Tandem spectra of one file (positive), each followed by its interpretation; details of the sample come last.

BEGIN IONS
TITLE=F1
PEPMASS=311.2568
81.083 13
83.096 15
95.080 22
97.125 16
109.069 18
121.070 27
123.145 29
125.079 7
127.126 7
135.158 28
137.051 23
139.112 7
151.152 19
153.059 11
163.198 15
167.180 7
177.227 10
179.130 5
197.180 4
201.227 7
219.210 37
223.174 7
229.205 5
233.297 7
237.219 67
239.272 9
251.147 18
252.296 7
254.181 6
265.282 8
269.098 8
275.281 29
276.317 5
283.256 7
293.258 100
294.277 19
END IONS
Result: Best ion formula, uncertain: C19H35O3+. Some main peaks are unassigned, so the spectrum may be mixed. tR 2532 s.

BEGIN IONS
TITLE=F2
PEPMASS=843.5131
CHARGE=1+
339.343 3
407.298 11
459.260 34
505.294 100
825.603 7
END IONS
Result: Best ion formula, uncertain: C46H77NaO10P+. tR 2556 s.

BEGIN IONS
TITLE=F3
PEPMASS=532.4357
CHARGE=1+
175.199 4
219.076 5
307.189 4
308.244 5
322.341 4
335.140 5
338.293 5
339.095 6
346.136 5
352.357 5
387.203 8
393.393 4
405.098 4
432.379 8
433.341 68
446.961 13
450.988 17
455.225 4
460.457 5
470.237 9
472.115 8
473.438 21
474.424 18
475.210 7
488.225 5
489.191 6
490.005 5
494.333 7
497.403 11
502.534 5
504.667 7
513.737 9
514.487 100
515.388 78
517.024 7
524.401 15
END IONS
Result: Best ion formula, uncertain: C33H58NO4+. This scan alone may not settle the call. Some main peaks are unassigned, so the spectrum may be mixed. tR 2535 s.

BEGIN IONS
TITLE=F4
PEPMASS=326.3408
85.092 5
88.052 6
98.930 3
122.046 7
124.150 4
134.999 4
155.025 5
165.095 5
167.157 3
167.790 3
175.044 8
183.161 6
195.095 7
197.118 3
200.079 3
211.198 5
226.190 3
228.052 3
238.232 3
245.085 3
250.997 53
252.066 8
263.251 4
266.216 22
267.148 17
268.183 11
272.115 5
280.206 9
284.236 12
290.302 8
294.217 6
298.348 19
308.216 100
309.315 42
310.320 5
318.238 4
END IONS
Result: Best ion formula, uncertain: C21H44NO+. Some main peaks are unassigned, so the spectrum may be mixed. tR 2552 s.

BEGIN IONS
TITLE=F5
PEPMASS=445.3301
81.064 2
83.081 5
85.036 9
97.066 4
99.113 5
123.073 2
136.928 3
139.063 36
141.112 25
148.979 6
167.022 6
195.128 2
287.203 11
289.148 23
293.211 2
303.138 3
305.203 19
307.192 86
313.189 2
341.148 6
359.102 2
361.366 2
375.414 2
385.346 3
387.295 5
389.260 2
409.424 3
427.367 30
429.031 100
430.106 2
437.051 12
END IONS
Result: Best ion formula, uncertain: C28H45O4+. This scan alone may not settle the call. Some main peaks are unassigned, so the spectrum may be mixed. tR 2561 s.

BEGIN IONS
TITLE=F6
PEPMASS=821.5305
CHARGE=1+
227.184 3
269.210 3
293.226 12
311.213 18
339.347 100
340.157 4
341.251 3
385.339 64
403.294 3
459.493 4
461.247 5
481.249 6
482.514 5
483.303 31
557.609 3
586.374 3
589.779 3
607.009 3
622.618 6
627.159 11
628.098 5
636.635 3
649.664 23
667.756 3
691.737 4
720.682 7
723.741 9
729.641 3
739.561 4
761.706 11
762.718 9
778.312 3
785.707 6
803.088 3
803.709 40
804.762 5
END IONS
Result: Best ion formula, uncertain: C46H78O10P+. Some main peaks are unassigned, so the spectrum may be mixed. tR 2566 s.

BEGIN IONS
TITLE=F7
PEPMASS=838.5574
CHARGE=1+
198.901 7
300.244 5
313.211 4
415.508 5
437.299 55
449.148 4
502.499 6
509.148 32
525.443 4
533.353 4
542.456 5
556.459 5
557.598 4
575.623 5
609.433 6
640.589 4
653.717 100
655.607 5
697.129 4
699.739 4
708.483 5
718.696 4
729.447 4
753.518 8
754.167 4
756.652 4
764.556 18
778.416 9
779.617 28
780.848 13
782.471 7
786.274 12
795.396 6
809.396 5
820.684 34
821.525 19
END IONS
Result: Best ion formula, uncertain: C46H81NO10P+. This scan alone may not settle the call. Some main peaks are unassigned, so the spectrum may be mixed. tR 2547 s.

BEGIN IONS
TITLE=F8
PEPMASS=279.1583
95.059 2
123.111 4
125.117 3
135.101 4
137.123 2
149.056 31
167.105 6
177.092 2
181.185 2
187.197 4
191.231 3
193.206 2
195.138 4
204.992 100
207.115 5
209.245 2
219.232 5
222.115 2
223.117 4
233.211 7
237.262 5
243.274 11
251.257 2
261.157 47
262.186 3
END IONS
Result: The ion is C16H23O4+. This scan alone may not settle the call. Some main peaks are unassigned, so the spectrum may be mixed. tR 2514 s.

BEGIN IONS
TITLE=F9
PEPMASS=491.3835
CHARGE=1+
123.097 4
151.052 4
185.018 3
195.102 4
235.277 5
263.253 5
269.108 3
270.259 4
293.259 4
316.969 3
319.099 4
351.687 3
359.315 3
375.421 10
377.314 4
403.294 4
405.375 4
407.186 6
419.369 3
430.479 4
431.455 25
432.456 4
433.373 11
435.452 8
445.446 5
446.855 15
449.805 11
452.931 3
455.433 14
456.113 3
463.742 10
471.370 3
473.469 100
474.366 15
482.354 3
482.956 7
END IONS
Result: Best ion formula, uncertain: C29H51N2O4+. This scan alone may not settle the call. Some main peaks are unassigned, so the spectrum may be mixed. tR 2563 s.

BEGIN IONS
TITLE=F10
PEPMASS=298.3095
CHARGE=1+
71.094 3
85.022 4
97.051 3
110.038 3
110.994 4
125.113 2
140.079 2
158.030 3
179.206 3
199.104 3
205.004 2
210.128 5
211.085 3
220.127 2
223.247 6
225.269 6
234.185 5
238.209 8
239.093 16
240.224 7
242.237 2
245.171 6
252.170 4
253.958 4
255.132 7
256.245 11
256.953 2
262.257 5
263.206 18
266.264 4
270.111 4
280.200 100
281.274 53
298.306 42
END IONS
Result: Best ion formula, uncertain: C19H40NO+. Some main peaks are unassigned, so the spectrum may be mixed. tR 2530 s.

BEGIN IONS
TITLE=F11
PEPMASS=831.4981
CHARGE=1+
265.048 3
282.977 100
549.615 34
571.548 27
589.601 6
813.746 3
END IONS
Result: Likely formula C41H77O13P ([M+Na]+, ion C41H77NaO13P+). Class: Glycerophospholipids. This scan alone may not settle the call. tR 2551 s.

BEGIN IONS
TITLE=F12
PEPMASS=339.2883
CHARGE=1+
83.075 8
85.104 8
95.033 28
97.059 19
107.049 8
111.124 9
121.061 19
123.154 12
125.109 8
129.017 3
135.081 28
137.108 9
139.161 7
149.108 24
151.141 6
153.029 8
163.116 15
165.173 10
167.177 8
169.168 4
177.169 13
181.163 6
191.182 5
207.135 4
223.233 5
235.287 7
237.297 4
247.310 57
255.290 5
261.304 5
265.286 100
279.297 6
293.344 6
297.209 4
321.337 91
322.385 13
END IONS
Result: The ion is C21H39O3+. This scan alone may not settle the call. Some main peaks are unassigned, so the spectrum may be mixed. tR 2537 s.

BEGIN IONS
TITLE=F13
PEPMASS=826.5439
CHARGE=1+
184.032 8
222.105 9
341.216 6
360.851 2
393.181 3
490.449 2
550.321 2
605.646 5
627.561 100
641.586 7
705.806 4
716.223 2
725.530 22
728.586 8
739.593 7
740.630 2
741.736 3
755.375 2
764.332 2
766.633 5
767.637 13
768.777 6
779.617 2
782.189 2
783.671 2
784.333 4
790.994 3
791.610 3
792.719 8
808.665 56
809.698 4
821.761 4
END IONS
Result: Best ion formula, uncertain: C48H76NO10+. This ion alone may not settle the call. tR 2541 s.

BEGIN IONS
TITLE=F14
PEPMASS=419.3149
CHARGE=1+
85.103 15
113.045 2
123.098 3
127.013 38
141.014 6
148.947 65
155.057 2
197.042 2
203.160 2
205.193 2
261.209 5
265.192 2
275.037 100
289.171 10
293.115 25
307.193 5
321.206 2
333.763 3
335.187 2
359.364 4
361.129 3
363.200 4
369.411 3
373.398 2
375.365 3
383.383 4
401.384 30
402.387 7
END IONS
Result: The ion is C26H43O4+. This scan alone may not settle the call. Some main peaks are unassigned, so the spectrum may be mixed. tR 2557 s.

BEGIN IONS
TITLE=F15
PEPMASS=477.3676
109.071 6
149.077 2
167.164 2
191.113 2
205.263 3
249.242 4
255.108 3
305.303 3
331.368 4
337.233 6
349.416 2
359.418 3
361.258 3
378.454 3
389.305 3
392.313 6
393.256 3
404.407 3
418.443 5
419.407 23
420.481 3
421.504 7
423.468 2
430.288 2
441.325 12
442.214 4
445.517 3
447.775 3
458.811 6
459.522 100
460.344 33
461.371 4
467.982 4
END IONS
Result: Best ion formula, uncertain: C28H49N2O4+. This scan alone may not settle the call. tR 2542 s.

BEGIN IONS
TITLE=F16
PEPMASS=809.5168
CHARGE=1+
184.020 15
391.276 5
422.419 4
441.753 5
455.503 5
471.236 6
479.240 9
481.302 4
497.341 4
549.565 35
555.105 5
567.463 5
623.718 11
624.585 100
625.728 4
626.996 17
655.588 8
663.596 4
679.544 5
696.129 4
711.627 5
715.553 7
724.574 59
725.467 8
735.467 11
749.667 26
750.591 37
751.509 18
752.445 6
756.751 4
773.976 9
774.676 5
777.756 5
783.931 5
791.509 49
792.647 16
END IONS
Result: Best ion formula, uncertain: C41H78O13P+. This ion alone may not settle the call. Some main peaks are unassigned, so the spectrum may be mixed. tR 2558 s.

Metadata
Organism or sample type: Homo sapiens
Mass spectrometer: LTQ Orbitrap Velos
Study design: Human Calu-3 2B4 lung cells were mock-treated or infected with MERS-CoV variants (icMERS, RFP-reporter, and deletion mutants delta16, delta35, delta4b) and sampled over a time course. Lipid extracts were analysed to study the host lipidome response to infection.
Sample metadata: method: lipidomics, positive mode; material: Calu-3 2B4 cells; treatment: icMERS-CoV infection; time: 0 hours
Study: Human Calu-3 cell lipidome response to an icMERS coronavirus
